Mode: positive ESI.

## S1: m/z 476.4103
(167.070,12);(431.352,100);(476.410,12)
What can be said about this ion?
Losses from the precursor: C2H7N to 431.352. Tentative formulas, best first: C30H54NO3+, score 0.83. The first would be C30H53NO3 as [M+H]+. Under C30H54NO3+: main product ions: 431.352 C28H47O3+, 167.070 C9H11O3+. RT = 5.2 min

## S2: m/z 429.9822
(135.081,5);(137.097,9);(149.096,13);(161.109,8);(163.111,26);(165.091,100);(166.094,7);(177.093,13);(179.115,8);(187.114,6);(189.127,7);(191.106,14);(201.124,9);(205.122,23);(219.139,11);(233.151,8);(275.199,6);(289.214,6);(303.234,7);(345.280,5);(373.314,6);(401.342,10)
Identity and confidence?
Fragments with one fitting formula: 137.097 C9H13O+. Tentative formulas, best first: C13H18BrKN3O4S+, score 0.48. RT = 5.3 min

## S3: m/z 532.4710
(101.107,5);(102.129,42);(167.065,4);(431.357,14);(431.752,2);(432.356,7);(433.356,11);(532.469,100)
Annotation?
Fragments with one fitting formula: 102.129 C6H16N+, 101.107 C5H13N2+. RT = 5.3 min

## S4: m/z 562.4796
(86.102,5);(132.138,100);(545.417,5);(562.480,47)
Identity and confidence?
Fragments with one fitting formula: 132.138 C7H18NO+. Tentative formulas, best first: C35H64NO4+, score 0.25. RT = 5.3 min

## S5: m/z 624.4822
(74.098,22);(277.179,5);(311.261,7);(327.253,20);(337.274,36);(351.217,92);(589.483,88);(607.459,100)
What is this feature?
Best ion formula, uncertain: C36H66NO7+. Estimated probability 0.62. RT = 5.5 min.
Peak assignments: 277.179 C17H25O3+; 327.253 C19H35O4+; 337.274 C21H37O3+; 351.217 C20H31O5+; 607.459 C36H63O7+ (loss of NH3)

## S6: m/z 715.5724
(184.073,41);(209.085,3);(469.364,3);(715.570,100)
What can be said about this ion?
Probably SM 35:2;O2, C40H79N2O6P, as [M+H]+. Estimated probability 0.81. RT = 5.5 min.
Peak assignments: 184.073 C5H15NO4P+; 715.570 C40H80N2O6P+ (precursor)

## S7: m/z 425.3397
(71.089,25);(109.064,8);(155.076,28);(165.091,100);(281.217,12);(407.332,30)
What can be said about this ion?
Losses from the precursor: H2O to 407.332. Tentative formulas, best first: C29H45O2+, score 0.94. Under C29H45O2+: fragment formulas: 407.332 C29H43O+, 165.091 C10H13O2+, 109.064 C7H9O+. RT = 5.7 min

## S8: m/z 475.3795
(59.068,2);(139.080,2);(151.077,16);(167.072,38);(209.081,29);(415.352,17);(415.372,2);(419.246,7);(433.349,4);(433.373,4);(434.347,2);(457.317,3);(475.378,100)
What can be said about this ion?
Tentatively Cc1c(C)c2c(c(C)c1OC(=O)O)CCC(C)(CCCC(C)CCCC(C)CCCC(C)C)O2 or a related isomer (C30H50O4, [M+H]+). Estimated probability 0.51. RT = 5.7 min.
Peak assignments: 151.077 C9H11O2+; 167.072 C9H11O3+; 209.081 C11H13O4+; 475.378 C30H51O4+ (precursor)

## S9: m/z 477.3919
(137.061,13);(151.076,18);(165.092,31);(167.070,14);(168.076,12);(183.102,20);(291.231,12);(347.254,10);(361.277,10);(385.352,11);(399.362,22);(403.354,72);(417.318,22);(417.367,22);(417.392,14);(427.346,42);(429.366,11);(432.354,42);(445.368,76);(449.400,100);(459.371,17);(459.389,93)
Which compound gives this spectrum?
Losses from the precursor: CO to 449.400, CH4O to 445.368. RT = 5.8 min

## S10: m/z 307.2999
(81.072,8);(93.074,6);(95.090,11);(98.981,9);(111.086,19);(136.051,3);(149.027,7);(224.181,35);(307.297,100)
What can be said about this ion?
Ion formula C21H39O+; adduct and structure open. Possibly formed in the source. RT = 5.8 min

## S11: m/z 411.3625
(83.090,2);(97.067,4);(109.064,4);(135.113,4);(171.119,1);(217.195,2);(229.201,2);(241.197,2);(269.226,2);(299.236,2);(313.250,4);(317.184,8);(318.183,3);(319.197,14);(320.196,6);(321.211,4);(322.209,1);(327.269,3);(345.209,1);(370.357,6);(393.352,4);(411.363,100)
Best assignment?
Losses from the precursor: H2O to 393.352. RT = 5.8 min

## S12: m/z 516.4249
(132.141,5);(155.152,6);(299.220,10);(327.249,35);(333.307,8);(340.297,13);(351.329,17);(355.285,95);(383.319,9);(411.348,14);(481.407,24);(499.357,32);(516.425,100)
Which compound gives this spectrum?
Best ion formula, uncertain: C29H58NO6+. RT = 5.8 min.
Peak assignments: 299.220 C17H31O4+; 351.329 C23H43O2+; 355.285 C21H39O4+; 411.348 C25H47O4+; 516.425 C29H58NO6+ (precursor)

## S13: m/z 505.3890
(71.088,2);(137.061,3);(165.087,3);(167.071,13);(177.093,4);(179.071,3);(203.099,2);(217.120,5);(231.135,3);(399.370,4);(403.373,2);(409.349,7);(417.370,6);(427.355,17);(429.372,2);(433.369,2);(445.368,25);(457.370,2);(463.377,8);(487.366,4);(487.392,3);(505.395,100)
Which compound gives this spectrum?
Losses from the precursor: C2H4O2 to 445.368. RT = 5.8 min

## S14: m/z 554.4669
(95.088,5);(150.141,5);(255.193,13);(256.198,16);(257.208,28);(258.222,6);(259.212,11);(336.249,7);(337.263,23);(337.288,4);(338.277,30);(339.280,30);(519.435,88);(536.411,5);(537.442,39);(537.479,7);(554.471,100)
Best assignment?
Best ion formula, uncertain: C33H62NO5+. The selected precursor is its M+2 isotope peak. RT = 5.8 min

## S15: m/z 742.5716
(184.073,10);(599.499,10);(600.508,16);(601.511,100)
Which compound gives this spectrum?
Best ion formula, uncertain: C42H79NO7P+. The selected precursor is its M+2 isotope peak. Estimated probability 0.65. RT = 5.9 min

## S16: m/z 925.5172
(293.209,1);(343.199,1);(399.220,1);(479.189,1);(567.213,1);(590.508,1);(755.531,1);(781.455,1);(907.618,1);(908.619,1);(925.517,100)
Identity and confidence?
Probably PI 38:4, C47H83O13P, as [M+K]+. This ion alone may not settle the call. Estimated probability 0.86. RT = 5.9 min.
Peak assignments: 293.209 C18H29O3+; 567.213 C26H41KO9P+; 925.517 C47H83KO13P+ (precursor)

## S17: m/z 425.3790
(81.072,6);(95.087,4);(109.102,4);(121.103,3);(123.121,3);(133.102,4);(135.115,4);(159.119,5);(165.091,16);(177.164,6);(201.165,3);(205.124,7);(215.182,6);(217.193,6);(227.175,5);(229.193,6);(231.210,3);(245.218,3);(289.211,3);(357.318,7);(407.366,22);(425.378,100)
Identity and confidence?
Best ion formula, uncertain: C30H49O+. RT = 6.0 min

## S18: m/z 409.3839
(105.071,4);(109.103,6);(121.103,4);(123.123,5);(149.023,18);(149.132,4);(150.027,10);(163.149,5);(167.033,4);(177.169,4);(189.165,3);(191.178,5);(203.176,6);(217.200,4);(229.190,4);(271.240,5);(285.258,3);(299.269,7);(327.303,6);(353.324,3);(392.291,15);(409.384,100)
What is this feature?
Best ion formula, uncertain: C30H49+. Possibly formed in the source. RT = 6.0 min

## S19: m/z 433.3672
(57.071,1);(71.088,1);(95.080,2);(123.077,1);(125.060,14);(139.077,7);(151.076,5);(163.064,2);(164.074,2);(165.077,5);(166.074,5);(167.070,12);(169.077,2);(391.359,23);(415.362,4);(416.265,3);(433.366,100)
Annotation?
Best ion formula, uncertain: C28H49O3+. Estimated probability 0.62. RT = 6.0 min.
Peak assignments: 57.071 C4H9+; 125.060 C7H9O2+; 151.076 C9H11O2+; 167.070 C9H11O3+; 391.359 C26H47O2+ (loss of C2H2O); 433.366 C28H49O3+ (precursor)
Ranked candidates for C28H48O3 [M+H]+: Cc1c(C)c2c(c(O)c1O)CCC(C)(CCCC(C)CCCC(C)CCCC(C)C)O2: 0.06; COc1cc2c(c(C)c1O)OC(C)(CCCC(C)CCCC(C)CCCC(C)C)CC2: 0.05; none of these: 0.89

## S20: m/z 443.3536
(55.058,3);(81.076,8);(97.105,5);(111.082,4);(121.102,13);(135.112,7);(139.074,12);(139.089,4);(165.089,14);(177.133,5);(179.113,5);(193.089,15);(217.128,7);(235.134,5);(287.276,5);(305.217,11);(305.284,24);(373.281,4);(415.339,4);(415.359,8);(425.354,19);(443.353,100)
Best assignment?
Losses from the precursor: CO to 415.359. Fragments with one fitting formula: 135.112 C5H15N2O2+, 121.102 C9H13+. RT = 6.0 min

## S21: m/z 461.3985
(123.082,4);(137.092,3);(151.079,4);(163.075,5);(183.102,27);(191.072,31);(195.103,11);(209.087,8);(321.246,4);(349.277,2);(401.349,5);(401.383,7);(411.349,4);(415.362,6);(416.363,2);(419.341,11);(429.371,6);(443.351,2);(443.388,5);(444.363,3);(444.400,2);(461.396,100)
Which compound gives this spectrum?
Best ion formula, uncertain: C30H53O3+. RT = 6.0 min

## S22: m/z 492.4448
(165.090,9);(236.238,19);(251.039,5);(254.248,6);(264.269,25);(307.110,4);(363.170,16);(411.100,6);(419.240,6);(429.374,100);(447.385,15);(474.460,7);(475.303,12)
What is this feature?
Losses from the precursor: C2H7N to 447.385. Tentative formulas, best first: C31H58NO3+, score 0.27. RT = 6.1 min

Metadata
Sample origin: Homo sapiens
Method: positive ion mode
Time: 7 days
Dose: 1 uM
Material: white adipose tissue
Study: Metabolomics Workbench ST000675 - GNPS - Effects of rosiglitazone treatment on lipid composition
Tags: Metabolomics Workbench, ST000675, MS analysis
